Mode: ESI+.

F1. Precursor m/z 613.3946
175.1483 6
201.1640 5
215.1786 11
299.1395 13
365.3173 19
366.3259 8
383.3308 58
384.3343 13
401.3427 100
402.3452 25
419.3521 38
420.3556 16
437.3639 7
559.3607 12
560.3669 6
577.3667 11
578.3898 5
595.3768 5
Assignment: Losses from the precursor: 3 H2O to 559.3607. Likely formula C33H56O10 ([M+H]+, ion C33H57O10+). Confidence 0.73. Retention 4.9 min.

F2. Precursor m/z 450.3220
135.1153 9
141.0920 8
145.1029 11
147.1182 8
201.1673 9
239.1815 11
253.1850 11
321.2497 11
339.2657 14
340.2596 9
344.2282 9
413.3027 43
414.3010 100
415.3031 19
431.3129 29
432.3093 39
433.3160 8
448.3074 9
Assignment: Losses from the precursor: H2O to 432.3093, 2 H2O to 414.3010. [M+H]+ of C26H43NO5; best candidate, uncertain: glycodeoxycholic acid, CC(CCC(=O)NCC(=O)O)C1CCC2C3CCC4CC(O)CCC4(C)C3CC(O)C12C. Class: Steroids and steroid derivatives. A better scan would help confirm this. Confidence 0.54. Retention 4.9 min.
Chance of each structure for C26H43NO5 [M+H]+: glycodeoxycholic acid, CC(CCC(=O)NCC(=O)O)C1CCC2C3CCC4CC(O)CCC4(C)C3CC(O)C12C, p=54%; Glycohyodeoxycholic acid, CC(CCC(=O)NCC(=O)O)C1CCC2C3CC(O)C4CC(O)CCC4(C)C3CCC12C, p=3%; something else, p=43%

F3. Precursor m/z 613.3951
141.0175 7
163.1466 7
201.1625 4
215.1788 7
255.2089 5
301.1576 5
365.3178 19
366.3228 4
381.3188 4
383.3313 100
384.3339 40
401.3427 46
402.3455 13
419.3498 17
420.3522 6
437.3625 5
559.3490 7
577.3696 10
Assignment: Tentatively cholestane-3,7,12,25-tetrol-3-glucuronide, CC(CCCC(C)(C)O)C1CCC2C3C(O)CC4CC(OC5OC(C(=O)O)C(O)C(O)C5O)CCC4(C)C3CC(O)C12C or a related isomer (C33H56O10, [M+H]+). Confidence 0.51. Retention 4.9 min.
Chance of each structure for C33H56O10 [M+H]+: cholestane-3,7,12,25-tetrol-3-glucuronide, CC(CCCC(C)(C)O)C1CCC2C3C(O)CC4CC(OC5OC(C(=O)O)C(O)C(O)C5O)CCC4(C)C3CC(O)C12C, p=20%; something else, p=80%

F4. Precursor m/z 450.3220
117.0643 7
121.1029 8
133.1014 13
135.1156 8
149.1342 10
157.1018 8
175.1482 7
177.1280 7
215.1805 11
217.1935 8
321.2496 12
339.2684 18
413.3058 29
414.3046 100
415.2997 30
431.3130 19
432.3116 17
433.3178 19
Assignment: Losses from the precursor: H2O to 432.3116. Main product ions: 432.3116 C26H42NO4+, 339.2684 C24H35O+, 217.1935 C16H25+, 157.1018 C12H13+, 135.1156 C10H15+, 133.1014 C10H13+. Ion formula C26H44NO5+; adduct and structure open. Retention 4.9 min.

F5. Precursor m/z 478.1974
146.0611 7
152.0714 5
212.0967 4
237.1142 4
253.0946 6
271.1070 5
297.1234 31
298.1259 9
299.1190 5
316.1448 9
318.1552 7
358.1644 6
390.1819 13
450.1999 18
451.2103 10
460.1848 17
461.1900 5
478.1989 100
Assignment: Losses from the precursor: H2O to 460.1848, CO to 450.1999, C6H10O5 to 316.1448. Assigned ions: 460.1848 C26H26N3O5+, 450.1999 C25H28N3O5+, 358.1644 C20H24NO5+, 316.1448 C20H18N3O+, 299.1190 C20H15N2O+, 297.1234 C17H17N2O3+. Ion formula probably C26H28N3O6+. Confidence 0.66. Retention 4.9 min.

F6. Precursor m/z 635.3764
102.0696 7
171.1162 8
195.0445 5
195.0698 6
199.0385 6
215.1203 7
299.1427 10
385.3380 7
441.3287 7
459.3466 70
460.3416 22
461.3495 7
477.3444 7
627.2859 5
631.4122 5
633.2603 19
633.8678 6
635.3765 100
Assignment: Ion formula probably C33H56NaO10+. A better scan would help confirm this. Confidence 0.74. Retention 4.9 min.

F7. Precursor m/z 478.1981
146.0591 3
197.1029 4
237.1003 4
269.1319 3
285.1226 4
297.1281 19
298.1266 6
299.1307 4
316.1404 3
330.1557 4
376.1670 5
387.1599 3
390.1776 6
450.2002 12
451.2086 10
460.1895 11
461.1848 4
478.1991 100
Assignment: Tentative formulas, best first: C24H33NO7P+, score 0.73; C21H33N3NaO6S+, score 0.15; C23H29FN3O7+, score 0.10. The first would be C24H32NO7P as [M+H]+. Under C24H33NO7P+: fragment formulas: 460.1895 C24H31NO6P+, 450.2002 C23H33NO6P+, 376.1670 C20H27NO4P+, 297.1281 C22H17O+, 285.1226 C14H22O4P+, 146.0591 C9H8NO+. Retention 4.9 min.

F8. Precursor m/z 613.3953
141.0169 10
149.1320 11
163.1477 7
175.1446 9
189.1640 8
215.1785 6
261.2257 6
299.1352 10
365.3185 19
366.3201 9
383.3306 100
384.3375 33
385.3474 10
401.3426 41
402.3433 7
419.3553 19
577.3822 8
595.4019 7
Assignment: Likely formula C33H56O10 ([M+H]+, ion C33H57O10+). Confidence 0.71. Retention 4.9 min.

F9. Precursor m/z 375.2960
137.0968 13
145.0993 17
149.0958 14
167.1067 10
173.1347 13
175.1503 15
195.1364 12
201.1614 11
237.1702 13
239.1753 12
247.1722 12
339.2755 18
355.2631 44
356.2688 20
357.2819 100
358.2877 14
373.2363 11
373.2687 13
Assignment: Losses from the precursor: 2 H2O to 339.2755. Low-mass fragments fit 137.0968 C9H13O+. Retention 4.9 min.

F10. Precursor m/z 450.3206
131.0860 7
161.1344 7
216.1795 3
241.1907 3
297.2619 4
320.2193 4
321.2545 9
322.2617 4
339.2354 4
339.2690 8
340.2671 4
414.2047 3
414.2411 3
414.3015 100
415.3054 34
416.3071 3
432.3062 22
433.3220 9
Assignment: Ion formula C26H44NO5+; adduct and structure open. Class: Steroids and steroid derivatives. A better scan would help confirm this. Confidence 0.97. Retention 5.0 min.
Chance of each structure for C26H43NO5 [M+H]+: glycodeoxycholic acid, CC(CCC(=O)NCC(=O)O)C1CCC2C3CCC4CC(O)CCC4(C)C3CC(O)C12C, p=23%; something else, p=77%

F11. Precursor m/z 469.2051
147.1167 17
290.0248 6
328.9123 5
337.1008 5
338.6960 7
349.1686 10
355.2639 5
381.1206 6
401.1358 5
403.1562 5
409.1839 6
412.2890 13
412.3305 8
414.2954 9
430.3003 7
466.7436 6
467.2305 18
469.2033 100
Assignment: Losses from the precursor: C2H4O2 to 409.1839. Ion formula probably C21H34NaO10+. A better scan would help confirm this. Retention 5.0 min.

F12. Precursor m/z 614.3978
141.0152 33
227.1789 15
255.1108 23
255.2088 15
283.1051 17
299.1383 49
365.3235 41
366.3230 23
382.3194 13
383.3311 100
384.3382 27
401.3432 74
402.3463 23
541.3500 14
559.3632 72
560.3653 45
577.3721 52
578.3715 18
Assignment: Losses from the precursor: 3 H2O to 560.3653. Ion formula probably C33H57O10+. What was isolated is the M+1 isotope of that ion. Retention 5.0 min.

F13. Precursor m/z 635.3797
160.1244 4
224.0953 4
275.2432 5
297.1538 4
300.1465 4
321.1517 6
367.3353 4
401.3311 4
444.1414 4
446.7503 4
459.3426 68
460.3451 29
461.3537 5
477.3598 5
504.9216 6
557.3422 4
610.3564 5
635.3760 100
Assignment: Ion formula probably C33H56NaO10+. A better scan would help confirm this. Confidence 0.76. Retention 5.1 min.

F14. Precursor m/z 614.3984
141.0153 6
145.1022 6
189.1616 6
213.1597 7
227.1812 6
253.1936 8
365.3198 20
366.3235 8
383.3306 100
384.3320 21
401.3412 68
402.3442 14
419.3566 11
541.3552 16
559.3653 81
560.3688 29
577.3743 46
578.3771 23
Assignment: Losses from the precursor: 2 H2O to 578.3771. Ion formula probably C33H57O10+. What was isolated is the M+1 isotope of that ion. Confidence 0.58. Retention 5.1 min.

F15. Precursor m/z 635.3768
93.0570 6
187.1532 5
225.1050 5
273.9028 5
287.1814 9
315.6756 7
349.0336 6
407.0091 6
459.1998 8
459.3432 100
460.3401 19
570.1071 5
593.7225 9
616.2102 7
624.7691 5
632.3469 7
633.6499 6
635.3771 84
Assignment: Losses from the precursor: C6H8O6 to 459.3432. Ion formula probably C33H56NaO10+. A better scan would help confirm this. Confidence 0.80. Retention 5.1 min.

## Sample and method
Organism or sample type: Homo sapiens
Instrument: maXis
Study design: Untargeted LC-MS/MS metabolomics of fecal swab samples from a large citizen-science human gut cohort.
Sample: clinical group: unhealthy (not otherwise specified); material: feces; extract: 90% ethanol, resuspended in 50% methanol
Dataset: AmericanGut3K dataset
